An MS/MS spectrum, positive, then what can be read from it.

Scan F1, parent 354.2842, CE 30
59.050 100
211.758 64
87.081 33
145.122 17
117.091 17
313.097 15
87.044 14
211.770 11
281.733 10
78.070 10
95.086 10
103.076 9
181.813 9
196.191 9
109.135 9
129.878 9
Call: Tentative composition C17H40NO6+. This spectrum alone may not be enough to confirm it. The spectrum may be mixed. Eluted at 71 s.
Annotated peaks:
- 59.050: C3H7O+
- 87.044: C4H7O2+
- 87.081: C5H11O+
- 95.086: C7H11+
- 103.076: C5H11O2+
- 117.091: C6H13O2+
- 145.122: C8H17O2+

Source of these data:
Mass spectrometer: Thermo Q Exactive HF-X Orbitrap
Study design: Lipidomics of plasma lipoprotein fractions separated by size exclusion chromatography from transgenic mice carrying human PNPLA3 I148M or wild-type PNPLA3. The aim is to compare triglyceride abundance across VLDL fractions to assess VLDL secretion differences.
Preparation in this study: Plasma fractionated by FPLC (Superose 6); lipids extracted with MTBE/methanol/water with SPLASH internal standard; reversed-phase C30 LC-MS, Q Exactive HF-X, polarity switching, 200-1400 m/z.
Run type: pooled QC
Method: reversed phase C30, polarity switching
Run details: chromatography: Reversed phase; Thermo Accucore C30 (150 x 2.1 mm, 2.6 µm); material: Blood (plasma)
Title: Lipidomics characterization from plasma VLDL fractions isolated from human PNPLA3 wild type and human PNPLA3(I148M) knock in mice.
